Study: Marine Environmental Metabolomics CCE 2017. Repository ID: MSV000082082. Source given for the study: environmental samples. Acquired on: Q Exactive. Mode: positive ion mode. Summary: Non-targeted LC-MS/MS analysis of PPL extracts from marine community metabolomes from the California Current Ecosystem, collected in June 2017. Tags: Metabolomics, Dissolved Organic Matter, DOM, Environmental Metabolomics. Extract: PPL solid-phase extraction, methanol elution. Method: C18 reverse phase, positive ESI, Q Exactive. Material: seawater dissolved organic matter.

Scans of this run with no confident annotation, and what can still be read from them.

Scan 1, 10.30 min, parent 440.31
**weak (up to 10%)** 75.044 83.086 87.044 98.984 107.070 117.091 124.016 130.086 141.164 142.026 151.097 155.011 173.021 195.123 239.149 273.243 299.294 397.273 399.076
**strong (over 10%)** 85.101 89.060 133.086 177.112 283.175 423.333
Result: Small ions: 133.086 C6H13O3+, 89.060 C4H9O2+, 85.101 C6H13+, 75.044 C3H7O2+. No confident formula. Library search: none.

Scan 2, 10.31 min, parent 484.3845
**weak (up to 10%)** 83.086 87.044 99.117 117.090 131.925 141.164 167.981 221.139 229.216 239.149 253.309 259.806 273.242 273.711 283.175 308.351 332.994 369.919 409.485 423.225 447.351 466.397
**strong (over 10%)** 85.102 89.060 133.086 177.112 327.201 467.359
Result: Small ions: 133.086 C6H13O3+, 89.060 C4H9O2+, 85.102 C6H13+. No confident formula. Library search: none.

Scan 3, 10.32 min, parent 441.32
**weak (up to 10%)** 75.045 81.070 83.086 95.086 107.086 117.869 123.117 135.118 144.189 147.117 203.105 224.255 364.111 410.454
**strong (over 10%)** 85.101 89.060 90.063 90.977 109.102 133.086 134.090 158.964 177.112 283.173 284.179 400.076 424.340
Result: Small ions: 147.117 C11H15+, 133.086 C6H13O3+, 123.117 C9H15+, 109.102 C8H13+, 107.086 C8H11+, 95.086 C7H11+, 89.060 C4H9O2+, 85.101 C6H13+, 83.086 C6H11+, 81.070 C6H9+. No confident formula. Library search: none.

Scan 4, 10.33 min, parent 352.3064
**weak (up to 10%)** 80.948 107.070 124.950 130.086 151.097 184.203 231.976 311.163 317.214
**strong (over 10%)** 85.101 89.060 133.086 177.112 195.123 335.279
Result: Small ions: 151.097 C6H15O4+, 133.086 C6H13O3+, 107.070 C4H11O3+, 89.060 C4H9O2+, 85.101 C6H13+. No confident formula. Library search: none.

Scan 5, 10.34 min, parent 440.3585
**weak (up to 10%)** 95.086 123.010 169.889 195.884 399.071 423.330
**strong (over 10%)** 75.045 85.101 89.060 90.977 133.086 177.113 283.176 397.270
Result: Small ions: 133.086 C6H13O3+, 95.086 C7H11+, 89.060 C4H9O2+, 85.101 C6H13+, 75.045 C3H7O2+. No confident formula. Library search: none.

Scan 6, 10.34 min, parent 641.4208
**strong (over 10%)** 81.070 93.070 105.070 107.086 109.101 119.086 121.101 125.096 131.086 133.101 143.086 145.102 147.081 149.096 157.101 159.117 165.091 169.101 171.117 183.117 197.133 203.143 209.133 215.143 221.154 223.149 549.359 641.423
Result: Small ions: 171.117 C13H15+, 169.101 C13H13+, 159.117 C12H15+, 157.101 C12H13+, 149.096 C10H13O+, 143.086 C11H11+, 133.101 C10H13+, 131.086 C10H11+, 125.096 C8H13O+, 121.101 C9H13+, 119.086 C9H11+, 109.101 C8H13+, 107.086 C8H11+, 105.070 C8H9+, 93.070 C7H9+, 81.070 C6H9+. No confident formula. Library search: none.

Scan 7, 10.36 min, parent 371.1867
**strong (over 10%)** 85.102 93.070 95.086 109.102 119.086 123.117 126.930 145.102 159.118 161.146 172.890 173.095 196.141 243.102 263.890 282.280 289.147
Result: Small ions: 123.117 C9H15+, 119.086 C9H11+, 109.102 C8H13+, 95.086 C7H11+, 93.070 C7H9+, 85.102 C6H13+. No confident formula. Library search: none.

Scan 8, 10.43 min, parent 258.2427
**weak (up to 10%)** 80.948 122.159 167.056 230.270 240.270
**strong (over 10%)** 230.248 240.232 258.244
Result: No confident formula. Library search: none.

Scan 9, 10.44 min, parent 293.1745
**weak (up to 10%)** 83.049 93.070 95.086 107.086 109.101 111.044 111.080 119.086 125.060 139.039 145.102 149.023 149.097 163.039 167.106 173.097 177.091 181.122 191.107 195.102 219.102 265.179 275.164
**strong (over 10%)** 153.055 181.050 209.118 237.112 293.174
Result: Small ions: 153.055 C8H9O3+, 111.044 C6H7O2+. No confident formula. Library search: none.

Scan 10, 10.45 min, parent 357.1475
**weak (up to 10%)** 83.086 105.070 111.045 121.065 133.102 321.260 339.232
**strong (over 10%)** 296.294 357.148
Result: Small ions: 133.102 C10H13+, 121.065 C8H9O+, 111.045 C6H7O2+, 105.070 C8H9+, 83.086 C6H11+. No confident formula. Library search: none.

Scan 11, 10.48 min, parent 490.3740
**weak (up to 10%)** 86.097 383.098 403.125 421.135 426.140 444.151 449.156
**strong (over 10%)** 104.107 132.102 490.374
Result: Small ions: 132.102 C6H14NO2+, 104.107 C5H14NO+. No confident formula. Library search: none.

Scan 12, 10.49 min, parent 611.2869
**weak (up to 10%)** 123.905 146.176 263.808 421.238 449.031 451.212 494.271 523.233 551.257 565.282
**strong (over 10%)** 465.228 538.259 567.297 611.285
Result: No confident formula. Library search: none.

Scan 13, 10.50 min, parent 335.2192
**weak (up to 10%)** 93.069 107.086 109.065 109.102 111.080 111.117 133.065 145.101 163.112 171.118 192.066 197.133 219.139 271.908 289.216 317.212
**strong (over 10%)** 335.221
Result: Small ions: 111.117 C8H15+, 111.080 C7H11O+, 109.102 C8H13+, 109.065 C7H9O+, 107.086 C8H11+. No confident formula. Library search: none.

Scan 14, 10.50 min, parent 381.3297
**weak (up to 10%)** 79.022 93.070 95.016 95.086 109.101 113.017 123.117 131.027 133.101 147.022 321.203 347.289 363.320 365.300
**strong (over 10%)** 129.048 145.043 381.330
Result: Small ions: 133.101 C10H13+. No confident formula. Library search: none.

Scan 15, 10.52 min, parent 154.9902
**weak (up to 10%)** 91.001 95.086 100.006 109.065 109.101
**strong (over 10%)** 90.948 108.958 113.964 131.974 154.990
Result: Reads as inorganic or metal-containing ion. (p = 0.80)

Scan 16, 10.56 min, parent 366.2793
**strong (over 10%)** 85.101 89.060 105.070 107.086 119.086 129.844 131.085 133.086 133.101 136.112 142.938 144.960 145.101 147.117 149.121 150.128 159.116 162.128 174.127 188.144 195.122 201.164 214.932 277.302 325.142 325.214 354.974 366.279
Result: Small ions: 174.127 C12H16N+, 162.128 C11H16N+, 150.128 C10H16N+, 147.117 C11H15+, 136.112 C9H14N+, 133.101 C10H13+, 133.086 C6H13O3+, 131.085 C10H11+, 119.086 C9H11+, 107.086 C8H11+, 105.070 C8H9+, 89.060 C4H9O2+, 85.101 C6H13+. No confident formula. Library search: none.

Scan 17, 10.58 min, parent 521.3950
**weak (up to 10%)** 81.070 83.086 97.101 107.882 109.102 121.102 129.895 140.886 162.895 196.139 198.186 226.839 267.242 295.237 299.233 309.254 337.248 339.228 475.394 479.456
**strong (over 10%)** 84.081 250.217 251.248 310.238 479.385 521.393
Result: Small ions: 84.081 C5H10N+. No confident formula. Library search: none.

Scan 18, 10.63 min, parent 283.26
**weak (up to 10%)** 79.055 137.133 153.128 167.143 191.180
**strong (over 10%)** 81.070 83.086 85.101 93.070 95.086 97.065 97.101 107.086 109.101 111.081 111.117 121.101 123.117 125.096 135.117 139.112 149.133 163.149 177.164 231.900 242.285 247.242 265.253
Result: Small ions: 83.086 C6H11+, 81.070 C6H9+, 79.055 C6H7+. No confident formula. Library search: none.

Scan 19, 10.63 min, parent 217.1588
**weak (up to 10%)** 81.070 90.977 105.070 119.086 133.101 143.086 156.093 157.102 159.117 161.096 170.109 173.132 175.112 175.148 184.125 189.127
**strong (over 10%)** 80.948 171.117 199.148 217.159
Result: Small ions: 173.132 C13H17+, 171.117 C13H15+, 159.117 C12H15+, 157.102 C12H13+, 143.086 C11H11+, 133.101 C10H13+, 119.086 C9H11+. No confident formula. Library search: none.
